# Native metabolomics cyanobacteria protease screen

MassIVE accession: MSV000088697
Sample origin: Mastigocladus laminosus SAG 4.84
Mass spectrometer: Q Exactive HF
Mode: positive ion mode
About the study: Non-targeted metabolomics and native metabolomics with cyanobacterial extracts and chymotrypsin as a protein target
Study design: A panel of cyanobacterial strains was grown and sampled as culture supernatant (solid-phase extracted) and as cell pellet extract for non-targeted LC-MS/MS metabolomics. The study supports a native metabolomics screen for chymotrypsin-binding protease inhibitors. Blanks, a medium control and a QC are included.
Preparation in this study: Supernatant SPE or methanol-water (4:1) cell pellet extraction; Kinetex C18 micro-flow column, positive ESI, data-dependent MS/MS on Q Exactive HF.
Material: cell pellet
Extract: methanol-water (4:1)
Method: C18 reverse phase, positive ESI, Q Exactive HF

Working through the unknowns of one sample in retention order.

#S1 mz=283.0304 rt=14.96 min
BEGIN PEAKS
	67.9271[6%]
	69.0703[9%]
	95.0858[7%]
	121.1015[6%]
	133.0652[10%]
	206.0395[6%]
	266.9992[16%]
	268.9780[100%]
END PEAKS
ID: Reads as inorganic or metal-containing ion. This scan alone may not settle the call.

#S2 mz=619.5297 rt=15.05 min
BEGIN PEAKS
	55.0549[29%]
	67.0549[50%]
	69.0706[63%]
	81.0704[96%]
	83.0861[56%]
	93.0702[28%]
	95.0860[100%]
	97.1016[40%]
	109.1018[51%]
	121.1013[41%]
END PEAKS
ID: Ion C39H71O5+, likely [M+H]+ of C39H70O5; structure open.
Assigned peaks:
- 121.1013 C9H13+
- 109.1018 C8H13+
- 97.1016 C7H13+
- 95.0860 C7H11+
- 93.0702 C7H9+
- 83.0861 C6H11+
- 81.0704 C6H9+
- 69.0706 C5H9+
- 67.0549 C5H7+
- 55.0549 C4H7+

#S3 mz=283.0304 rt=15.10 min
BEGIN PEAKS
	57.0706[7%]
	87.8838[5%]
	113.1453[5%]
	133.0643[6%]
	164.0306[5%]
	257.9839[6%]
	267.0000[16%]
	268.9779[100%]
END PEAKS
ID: Reads as inorganic or metal-containing ion. This scan alone may not settle the call.

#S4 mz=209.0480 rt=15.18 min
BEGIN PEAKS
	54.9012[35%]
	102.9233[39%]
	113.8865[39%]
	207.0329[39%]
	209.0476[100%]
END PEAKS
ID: Reads as inorganic or metal-containing ion. This scan alone may not settle the call.

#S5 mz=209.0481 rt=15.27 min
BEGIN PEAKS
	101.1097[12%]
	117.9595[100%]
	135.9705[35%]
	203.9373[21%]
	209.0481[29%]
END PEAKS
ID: Reads as inorganic or metal-containing ion. This scan alone may not settle the call.

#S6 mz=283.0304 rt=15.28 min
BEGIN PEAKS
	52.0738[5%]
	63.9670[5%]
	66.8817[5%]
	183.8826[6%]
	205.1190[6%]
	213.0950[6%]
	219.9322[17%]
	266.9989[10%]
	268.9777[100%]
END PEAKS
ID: Reads as inorganic or metal-containing ion.

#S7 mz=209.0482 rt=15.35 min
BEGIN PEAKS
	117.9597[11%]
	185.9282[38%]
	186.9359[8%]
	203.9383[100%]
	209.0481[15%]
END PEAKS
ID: Reads as inorganic or metal-containing ion. This scan alone may not settle the call.

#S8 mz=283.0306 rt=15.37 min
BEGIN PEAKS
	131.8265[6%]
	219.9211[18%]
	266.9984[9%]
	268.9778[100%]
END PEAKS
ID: Reads as inorganic or metal-containing ion.
